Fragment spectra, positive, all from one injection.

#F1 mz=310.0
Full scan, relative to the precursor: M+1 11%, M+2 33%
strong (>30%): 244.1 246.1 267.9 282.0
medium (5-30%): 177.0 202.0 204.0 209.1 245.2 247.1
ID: Reads as inorganic or metal-containing ion. A better scan would help confirm this. Eluted at 44 s. Collision energy 35.

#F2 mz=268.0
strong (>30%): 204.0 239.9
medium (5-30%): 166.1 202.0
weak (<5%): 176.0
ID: Reads as inorganic or metal-containing ion. A better scan would help confirm this. Eluted at 44 s. Collision energy 35.

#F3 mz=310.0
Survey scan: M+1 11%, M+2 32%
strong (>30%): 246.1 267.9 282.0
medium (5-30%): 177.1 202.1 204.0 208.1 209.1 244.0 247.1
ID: Reads as inorganic or metal-containing ion. A better scan would help confirm this. Eluted at 45 s. Collision energy 35.

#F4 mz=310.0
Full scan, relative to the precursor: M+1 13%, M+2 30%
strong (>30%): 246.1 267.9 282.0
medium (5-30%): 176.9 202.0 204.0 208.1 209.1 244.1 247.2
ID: Reads as inorganic or metal-containing ion. A better scan would help confirm this. Eluted at 47 s. Collision energy 35.

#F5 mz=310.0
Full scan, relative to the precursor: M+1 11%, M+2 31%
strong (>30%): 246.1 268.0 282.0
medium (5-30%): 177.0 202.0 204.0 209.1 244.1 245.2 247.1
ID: Reads as inorganic or metal-containing ion. A better scan would help confirm this. Eluted at 48 s. Collision energy 35.

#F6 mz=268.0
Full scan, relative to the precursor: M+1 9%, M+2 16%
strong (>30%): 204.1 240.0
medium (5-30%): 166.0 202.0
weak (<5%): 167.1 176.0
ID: Reads as inorganic or metal-containing ion. A better scan would help confirm this. Eluted at 49 s. Collision energy 35.

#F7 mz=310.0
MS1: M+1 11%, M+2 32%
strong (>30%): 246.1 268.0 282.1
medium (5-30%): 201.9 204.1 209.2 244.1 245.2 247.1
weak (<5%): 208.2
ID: Reads as inorganic or metal-containing ion. A better scan would help confirm this. Eluted at 50 s. Collision energy 35.

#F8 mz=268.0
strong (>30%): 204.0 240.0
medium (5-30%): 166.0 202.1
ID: Reads as inorganic or metal-containing ion. A better scan would help confirm this. Eluted at 51 s. Collision energy 35.

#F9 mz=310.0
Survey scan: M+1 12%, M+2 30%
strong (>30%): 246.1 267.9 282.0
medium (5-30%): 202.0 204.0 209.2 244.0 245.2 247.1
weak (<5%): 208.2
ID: Reads as inorganic or metal-containing ion. A better scan would help confirm this. Eluted at 53 s. Collision energy 35.

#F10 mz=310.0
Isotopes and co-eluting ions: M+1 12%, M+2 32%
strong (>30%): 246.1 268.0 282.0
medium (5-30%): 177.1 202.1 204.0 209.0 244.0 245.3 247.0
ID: Reads as inorganic or metal-containing ion. A better scan would help confirm this. Eluted at 54 s. Collision energy 35.

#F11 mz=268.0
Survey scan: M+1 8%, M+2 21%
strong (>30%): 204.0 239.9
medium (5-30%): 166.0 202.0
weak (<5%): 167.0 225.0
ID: Reads as inorganic or metal-containing ion. A better scan would help confirm this. Eluted at 55 s. Collision energy 35.

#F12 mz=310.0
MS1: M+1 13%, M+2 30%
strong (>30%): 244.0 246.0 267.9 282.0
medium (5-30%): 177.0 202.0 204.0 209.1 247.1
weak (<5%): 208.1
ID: Reads as inorganic or metal-containing ion. A better scan would help confirm this. Eluted at 56 s. Collision energy 35.

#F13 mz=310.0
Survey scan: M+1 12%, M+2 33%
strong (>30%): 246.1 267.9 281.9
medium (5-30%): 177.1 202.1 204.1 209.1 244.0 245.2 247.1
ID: Reads as inorganic or metal-containing ion. Eluted at 58 s. Collision energy 35.

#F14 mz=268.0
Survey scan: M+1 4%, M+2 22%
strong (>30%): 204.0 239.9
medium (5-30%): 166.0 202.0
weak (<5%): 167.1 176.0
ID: Reads as inorganic or metal-containing ion. A better scan would help confirm this. Eluted at 58 s. Collision energy 35.

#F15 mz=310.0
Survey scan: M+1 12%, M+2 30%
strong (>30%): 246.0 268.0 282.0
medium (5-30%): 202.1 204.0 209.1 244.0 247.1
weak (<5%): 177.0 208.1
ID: Reads as inorganic or metal-containing ion. A better scan would help confirm this. Eluted at 59 s. Collision energy 35.

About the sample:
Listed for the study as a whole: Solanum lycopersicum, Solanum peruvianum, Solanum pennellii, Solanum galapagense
Mass spectrometer: LTQ-FT (Thermo Fisher Scientific)
Sample metadata: organism: Solanum lycopersicum; cultivar: Micro-Tom; tissue: fruit
Data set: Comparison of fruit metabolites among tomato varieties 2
